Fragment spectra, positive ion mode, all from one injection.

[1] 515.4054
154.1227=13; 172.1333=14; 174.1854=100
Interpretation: Ranked ion formulas (unconfirmed): C28H55N2O6+ (score 0.85, explains 91%). If C28H55N2O6+: fragment formulas: 174.1854 C10H24NO+, 172.1333 C9H18NO2+, 154.1227 C9H16NO+. Eluted at 7.5 min.

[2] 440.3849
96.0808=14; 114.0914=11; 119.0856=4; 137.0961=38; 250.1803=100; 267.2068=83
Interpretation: Small ions: 137.0961 C9H13O+, 114.0914 C6H12NO+, 96.0808 C6H10N+. Ranked ion formulas (unconfirmed): C25H50N3O3+ (score 0.34, explains 79%). Eluted at 6.7 min.

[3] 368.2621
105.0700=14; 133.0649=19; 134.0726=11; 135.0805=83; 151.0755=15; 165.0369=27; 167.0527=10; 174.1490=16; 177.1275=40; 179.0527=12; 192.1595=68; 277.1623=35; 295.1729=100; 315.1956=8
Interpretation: Small ions: 174.1490 C9H20NO2+, 151.0755 C9H11O2+, 135.0805 C9H11O+, 105.0700 C8H9+. Eluted at 7.6 min.

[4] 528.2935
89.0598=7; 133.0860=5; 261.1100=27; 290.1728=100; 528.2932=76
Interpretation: C28H43NNaO7+; most likely C28H43NO7 as [M+Na]+. No structure assigned. Estimated probability 0.77. Eluted at 10.2 min.
Peaks: 261.1100 C13H18NaO4+; 290.1728 C15H25NNaO3+; 528.2932 precursor

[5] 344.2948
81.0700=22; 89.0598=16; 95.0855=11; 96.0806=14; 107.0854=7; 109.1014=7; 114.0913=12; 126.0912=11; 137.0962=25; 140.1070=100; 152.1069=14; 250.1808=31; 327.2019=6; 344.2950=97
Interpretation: Best ion formula, uncertain: C23H38NO+. Estimated probability 0.73. Eluted at 11.6 min.
Peaks: 81.0700 C6H9+; 95.0855 C7H11+; 96.0806 C6H10N+; 107.0854 C8H11+; 109.1014 C8H13+; 114.0913 C6H12NO+; 126.0912 C7H12NO+; 137.0962 C9H13O+; 140.1070 C8H14NO+; 152.1069 C9H14NO+; 344.2950 precursor
Structure candidates for C23H37NO [M+H]+, most likely first: CC(C)=CCCC(C)=CCCC(C)=CCCC(C)=CC1=NC(C)CO1 (24%); none of these (76%)

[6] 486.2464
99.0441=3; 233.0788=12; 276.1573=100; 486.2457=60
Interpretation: Best ion formula, uncertain: C25H37NNaO7+. Estimated probability 0.54. Eluted at 9.5 min.
Peaks: 233.0788 C11H14NaO4+; 276.1573 C14H23NNaO3+; 486.2457 precursor

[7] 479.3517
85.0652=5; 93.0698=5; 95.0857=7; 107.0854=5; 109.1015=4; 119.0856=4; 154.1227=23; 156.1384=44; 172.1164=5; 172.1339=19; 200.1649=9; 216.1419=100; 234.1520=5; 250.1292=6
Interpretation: Small ions: 172.1339 C9H18NO2+, 156.1384 C9H18NO+, 154.1227 C9H16NO+, 107.0854 C8H11+, 95.0857 C7H11+, 93.0698 C7H9+. Ranked ion formulas (unconfirmed): C24H51N2O5S+ (score 0.12, explains 86%). Eluted at 11.2 min.

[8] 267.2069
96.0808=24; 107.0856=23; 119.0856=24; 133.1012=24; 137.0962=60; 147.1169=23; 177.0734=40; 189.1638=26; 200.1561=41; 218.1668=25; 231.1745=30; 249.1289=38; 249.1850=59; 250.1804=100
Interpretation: Best ion formula, uncertain: C15H27N2O2+. This ion alone may not settle the call. Estimated probability 0.89. Eluted at 8.3 min.
Peaks: 96.0808 C6H10N+; 107.0856 C8H11+; 119.0856 C9H11+; 133.1012 C10H13+; 137.0962 C9H13O+; 147.1169 C11H15+; 189.1638 C14H21+ (CH6N2O2 lost); 250.1804 C15H24NO2+ (NH3 lost)

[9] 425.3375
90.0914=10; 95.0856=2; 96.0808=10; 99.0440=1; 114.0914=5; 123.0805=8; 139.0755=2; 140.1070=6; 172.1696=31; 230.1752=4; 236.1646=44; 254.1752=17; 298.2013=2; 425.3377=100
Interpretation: Best ion formula, uncertain: C24H45N2O4+. Estimated probability 0.86. Eluted at 6.4 min.
Peaks: 90.0914 C4H12NO+; 95.0856 C7H11+; 96.0808 C6H10N+; 114.0914 C6H12NO+; 123.0805 C8H11O+; 140.1070 C8H14NO+; 172.1696 C10H22NO+; 230.1752 C12H24NO3+; 236.1646 C14H22NO2+; 254.1752 C14H24NO3+; 298.2013 C16H28NO4+; 425.3377 precursor

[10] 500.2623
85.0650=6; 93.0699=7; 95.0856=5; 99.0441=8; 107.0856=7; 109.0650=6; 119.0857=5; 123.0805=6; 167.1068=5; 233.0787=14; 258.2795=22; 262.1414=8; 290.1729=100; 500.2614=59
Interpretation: Small ions: 123.0805 C8H11O+, 109.0650 C7H9O+, 107.0856 C8H11+, 99.0441 C5H7O2+, 95.0856 C7H11+, 93.0699 C7H9+, 85.0650 C5H9O+. Ranked ion formulas (unconfirmed): C21H43NO10P+ (score 0.44, explains 100%); C26H39NNaO7+ (score 0.11, explains 100%). Eluted at 9.8 min.

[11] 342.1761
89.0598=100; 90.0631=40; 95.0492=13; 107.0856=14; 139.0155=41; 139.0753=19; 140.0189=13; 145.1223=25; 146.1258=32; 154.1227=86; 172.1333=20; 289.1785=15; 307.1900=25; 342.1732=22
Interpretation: Best ion formula, uncertain: C14H30O7P+. The selected precursor is its M+1 isotope peak. Estimated probability 0.60. Eluted at 7.8 min.

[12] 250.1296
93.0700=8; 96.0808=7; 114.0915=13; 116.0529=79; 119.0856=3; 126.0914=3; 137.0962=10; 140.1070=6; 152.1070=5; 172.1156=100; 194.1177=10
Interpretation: Ranked ion formulas (unconfirmed): C11H24NOS2+ (score 0.68, explains 82%). Top candidate: [M+H]+ of C11H23NOS2. If C11H24NOS2+: main product ions: 172.1156 C9H18NS+, 140.1070 C8H14NO+, 137.0962 C9H13O+, 116.0529 C5H10NS+, 114.0915 C6H12NO+, 96.0808 C6H10N+, 93.0700 C7H9+. Eluted at 10.1 min.

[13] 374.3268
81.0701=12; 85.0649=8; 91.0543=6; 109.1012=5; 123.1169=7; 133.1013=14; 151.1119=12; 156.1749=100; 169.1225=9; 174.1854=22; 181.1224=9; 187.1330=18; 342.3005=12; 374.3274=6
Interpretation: Best ion formula, uncertain: C21H44NO4+. Estimated probability 0.73. Eluted at 7.8 min.
Peaks: 81.0701 C6H9+; 85.0649 C5H9O+; 91.0543 C7H7+; 109.1012 C8H13+; 123.1169 C9H15+; 133.1013 C10H13+; 151.1119 C10H15O+; 156.1749 C10H22N+; 169.1225 C10H17O2+; 174.1854 C10H24NO+; 181.1224 C11H17O2+; 187.1330 C10H19O3+; 342.3005 C20H40NO3+ (CH4O lost); 374.3274 precursor

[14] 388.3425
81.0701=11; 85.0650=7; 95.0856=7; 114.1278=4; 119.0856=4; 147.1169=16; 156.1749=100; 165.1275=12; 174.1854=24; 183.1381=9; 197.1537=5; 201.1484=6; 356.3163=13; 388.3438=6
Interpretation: Best ion formula, uncertain: C22H46NO4+. This ion alone may not settle the call. Estimated probability 0.77. Eluted at 8.3 min.
Peaks: 81.0701 C6H9+; 85.0650 C5H9O+; 95.0856 C7H11+; 114.1278 C7H16N+; 119.0856 C9H11+; 147.1169 C11H15+; 156.1749 C10H22N+; 165.1275 C11H17O+; 174.1854 C10H24NO+; 183.1381 C11H19O2+; 197.1537 C12H21O2+; 201.1484 C11H21O3+; 356.3163 C21H42NO3+ (CH4O lost); 388.3438 precursor

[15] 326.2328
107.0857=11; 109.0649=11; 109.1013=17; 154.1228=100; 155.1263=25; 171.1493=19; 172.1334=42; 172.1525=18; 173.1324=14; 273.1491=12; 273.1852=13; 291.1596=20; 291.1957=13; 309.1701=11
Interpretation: Best ion formula, uncertain: C18H32NO4+. Estimated probability 0.88. Eluted at 6.8 min.
Peaks: 107.0857 C8H11+; 109.0649 C7H9O+; 109.1013 C8H13+; 154.1228 C9H16NO+; 172.1334 C9H18NO2+; 173.1324 C13H17+; 273.1852 C18H25O2+ (2 H2O + NH3 lost); 291.1957 C18H27O3+ (H2O + NH3 lost)

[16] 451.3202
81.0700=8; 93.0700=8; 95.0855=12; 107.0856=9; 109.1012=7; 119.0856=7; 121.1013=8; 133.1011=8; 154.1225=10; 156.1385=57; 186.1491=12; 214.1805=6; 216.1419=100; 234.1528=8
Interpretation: Small ions: 156.1385 C9H18NO+, 154.1225 C9H16NO+, 133.1011 C10H13+, 121.1013 C9H13+, 119.0856 C9H11+, 109.1012 C8H13+, 107.0856 C8H11+, 95.0855 C7H11+, 93.0700 C7H9+, 81.0700 C6H9+. Ranked ion formulas (unconfirmed): C22H47N2O5S+ (score 0.18, explains 100%). Eluted at 10.6 min.

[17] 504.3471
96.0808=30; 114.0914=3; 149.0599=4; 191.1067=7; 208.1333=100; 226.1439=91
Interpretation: Ranked ion formulas (unconfirmed): C33H46NO3+ (score 0.90, explains 97%). If C33H46NO3+: fragments: 226.1439 C12H20NO3+, 208.1333 C12H18NO2+, 191.1067 C12H15O2+, 96.0808 C6H10N+. Eluted at 10.2 min.

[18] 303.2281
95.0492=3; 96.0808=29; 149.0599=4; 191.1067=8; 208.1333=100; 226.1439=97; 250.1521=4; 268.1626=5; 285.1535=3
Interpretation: Best ion formula, uncertain: C15H31N2O4+. Estimated probability 0.54. Eluted at 5.7 min.
Peaks: 96.0808 C6H10N+; 208.1333 C12H18NO2+ (C3H13NO2 lost); 226.1439 C12H20NO3+ (C3H11NO lost)

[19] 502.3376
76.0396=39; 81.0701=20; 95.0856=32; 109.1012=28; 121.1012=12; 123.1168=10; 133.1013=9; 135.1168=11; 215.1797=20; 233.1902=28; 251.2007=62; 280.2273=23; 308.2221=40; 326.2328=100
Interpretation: C26H48NO8+; most likely C26H47NO8 as [M+H]+. No structure assigned. Likely class: Carboxylic acids and derivatives. Estimated probability 0.85. Eluted at 8.6 min.
Peaks: 76.0396 C2H6NO2+; 81.0701 C6H9+; 95.0856 C7H11+; 109.1012 C8H13+; 121.1012 C9H13+; 123.1168 C9H15+; 133.1013 C10H13+; 135.1168 C10H15+; 215.1797 C16H23+; 233.1902 C16H25O+; 251.2007 C16H27O2+; 280.2273 C17H30NO2+; 308.2221 C18H30NO3+; 326.2328 C18H32NO4+

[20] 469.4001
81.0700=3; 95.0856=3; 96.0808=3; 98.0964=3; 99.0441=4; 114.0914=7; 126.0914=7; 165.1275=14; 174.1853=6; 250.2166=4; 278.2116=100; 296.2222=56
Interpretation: Small ions: 174.1853 C10H24NO+, 165.1275 C11H17O+, 126.0914 C7H12NO+, 114.0914 C6H12NO+. Ranked ion formulas (unconfirmed): C27H53N2O4+ (score 0.31, explains 80%). Eluted at 8.5 min.

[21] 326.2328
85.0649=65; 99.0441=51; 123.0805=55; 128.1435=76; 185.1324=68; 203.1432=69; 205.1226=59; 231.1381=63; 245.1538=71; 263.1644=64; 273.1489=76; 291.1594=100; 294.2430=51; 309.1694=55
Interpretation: Best ion formula, uncertain: C18H32NO4+. Estimated probability 0.72. Eluted at 6.2 min.
Peaks: 85.0649 C5H9O+; 99.0441 C5H7O2+; 123.0805 C8H11O+; 231.1381 C15H19O2+ (C3H13NO2 lost); 245.1538 C16H21O2+ (C2H11NO2 lost); 263.1644 C16H23O3+ (C2H9NO lost)

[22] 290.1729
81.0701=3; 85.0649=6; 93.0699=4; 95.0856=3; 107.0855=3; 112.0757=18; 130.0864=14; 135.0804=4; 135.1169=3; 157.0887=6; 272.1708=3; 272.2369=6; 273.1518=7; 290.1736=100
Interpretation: Best ion formula, uncertain: C15H25NNaO3+. This ion alone may not settle the call. Estimated probability 0.82. Eluted at 8.3 min.
Peaks: 81.0701 C6H9+; 85.0649 C5H9O+; 93.0699 C7H9+; 95.0856 C7H11+; 107.0855 C8H11+; 112.0757 C6H10NO+; 130.0864 C6H12NO2+; 135.0804 C9H11O+; 135.1169 C10H15+; 157.0887 C11H11N+•; 290.1736 precursor

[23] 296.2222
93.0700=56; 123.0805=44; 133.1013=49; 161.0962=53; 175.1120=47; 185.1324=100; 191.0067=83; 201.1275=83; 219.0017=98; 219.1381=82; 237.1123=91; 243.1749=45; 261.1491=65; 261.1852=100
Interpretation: Best ion formula, uncertain: C17H30NO3+. Estimated probability 0.81. Eluted at 6.9 min.
Peaks: 93.0700 C7H9+; 123.0805 C8H11O+; 133.1013 C10H13+; 161.0962 C11H13O+; 185.1324 C14H17+; 201.1275 C14H17O+ (C3H13NO2 lost); 219.1381 C14H19O2+ (C3H11NO lost); 243.1749 C17H23O+ (2 H2O + NH3 lost); 261.1852 C17H25O2+ (H2O + NH3 lost)

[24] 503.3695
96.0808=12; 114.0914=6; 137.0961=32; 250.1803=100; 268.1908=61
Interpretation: Best ion formula, uncertain: C26H51N2O7+. Estimated probability 0.61. Eluted at 6.1 min.
Peaks: 96.0808 C6H10N+; 114.0914 C6H12NO+; 137.0961 C9H13O+; 250.1803 C15H24NO2+; 268.1908 C15H26NO3+

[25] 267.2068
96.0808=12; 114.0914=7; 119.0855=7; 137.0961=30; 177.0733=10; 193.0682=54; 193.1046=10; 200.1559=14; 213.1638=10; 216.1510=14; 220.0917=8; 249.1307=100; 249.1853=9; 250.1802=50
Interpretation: Best ion formula, uncertain: C15H27N2O2+. Eluted at 7.5 min.

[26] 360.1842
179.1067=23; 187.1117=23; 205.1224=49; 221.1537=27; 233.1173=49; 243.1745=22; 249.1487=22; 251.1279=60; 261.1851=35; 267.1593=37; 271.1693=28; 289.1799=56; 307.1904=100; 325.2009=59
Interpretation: No annotation. Eluted at 5.5 min.

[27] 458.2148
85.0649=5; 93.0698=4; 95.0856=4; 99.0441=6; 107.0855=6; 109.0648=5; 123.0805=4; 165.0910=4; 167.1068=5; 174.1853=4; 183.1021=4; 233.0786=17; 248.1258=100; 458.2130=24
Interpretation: Small ions: 167.1068 C10H15O2+, 109.0648 C7H9O+, 107.0855 C8H11+, 99.0441 C5H7O2+, 85.0649 C5H9O+. Ranked ion formulas (unconfirmed): C23H33NNaO7+ (score 0.25, explains 100%). Eluted at 8.6 min.

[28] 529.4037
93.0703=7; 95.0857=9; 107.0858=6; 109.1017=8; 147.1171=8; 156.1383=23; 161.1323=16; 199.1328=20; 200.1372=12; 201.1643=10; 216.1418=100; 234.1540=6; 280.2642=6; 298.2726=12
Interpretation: Ranked ion formulas (unconfirmed): C29H57N2O4S+ (score 0.69, explains 82%). Top candidate: [M+H]+ of C29H56N2O4S. If C29H57N2O4S+: peaks explained: 280.2642 C18H34NO+, 216.1418 C11H22NOS+, 201.1643 C15H21+, 199.1328 C11H19O3+, 161.1323 C12H17+, 156.1383 C9H18NO+, 147.1171 C11H15+, 109.1017 C8H13+, 107.0858 C8H11+, 95.0857 C7H11+, 93.0703 C7H9+. Eluted at 11.5 min.

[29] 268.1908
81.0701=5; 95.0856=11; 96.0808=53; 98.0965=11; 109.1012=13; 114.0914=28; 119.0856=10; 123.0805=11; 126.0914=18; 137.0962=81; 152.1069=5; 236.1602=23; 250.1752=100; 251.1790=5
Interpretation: Composition C15H26NO3+; not identified further. Estimated probability 1.00. Eluted at 9.5 min.
Peaks: 81.0701 C6H9+; 95.0856 C7H11+; 96.0808 C6H10N+; 98.0965 C6H12N+; 109.1012 C8H13+; 114.0914 C6H12NO+; 119.0856 C9H11+; 123.0805 C8H11O+; 126.0914 C7H12NO+; 137.0962 C9H13O+; 152.1069 C9H14NO+
Structure candidates for C15H25NO3 [M+H]+, most likely first: 2-[1-[(2-oxoazepan-1-yl)methyl]cyclohexyl]acetic acid, O=C(O)CC1(CN2CCCCCC2=O)CCCCC1 (25%); none of these (75%)

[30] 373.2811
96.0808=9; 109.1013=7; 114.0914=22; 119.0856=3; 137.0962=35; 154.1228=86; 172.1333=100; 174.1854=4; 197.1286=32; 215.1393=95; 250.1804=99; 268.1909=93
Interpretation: Best ion formula, uncertain: C18H37N4O4+. Estimated probability 0.57. Eluted at 5.8 min.
Peaks: 96.0808 C6H10N+; 109.1013 C8H13+; 114.0914 C6H12NO+; 137.0962 C9H13O+; 154.1228 C9H16NO+; 172.1333 C9H18NO2+; 197.1286 C10H17N2O2+; 215.1393 C10H19N2O3+; 250.1804 C15H24NO2+; 268.1909 C15H26NO3+

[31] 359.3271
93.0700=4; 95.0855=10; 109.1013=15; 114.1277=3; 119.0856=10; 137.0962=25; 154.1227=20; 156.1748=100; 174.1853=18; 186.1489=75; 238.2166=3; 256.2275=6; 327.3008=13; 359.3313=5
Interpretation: Best ion formula, uncertain: C20H43N2O3+. This spectrum alone may not be enough to confirm it. Estimated probability 0.64. Eluted at 6.3 min.
Peaks: 93.0700 C7H9+; 95.0855 C7H11+; 109.1013 C8H13+; 119.0856 C9H11+; 137.0962 C9H13O+; 154.1227 C9H16NO+; 156.1748 C10H22N+; 174.1853 C10H24NO+; 186.1489 C10H20NO2+; 256.2275 C15H30NO2+; 327.3008 C19H39N2O2+ (CH4O lost); 359.3313 precursor

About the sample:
Source given for the study: environmental samples
Mass spectrometer: Q Exactive
Study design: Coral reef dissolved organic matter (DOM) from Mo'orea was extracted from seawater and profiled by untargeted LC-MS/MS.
Method: Q Exactive LC-MS/MS, PPL extract
Setting: coral reef, Mo'orea
Material: seawater DOM (PPL extract)
Title: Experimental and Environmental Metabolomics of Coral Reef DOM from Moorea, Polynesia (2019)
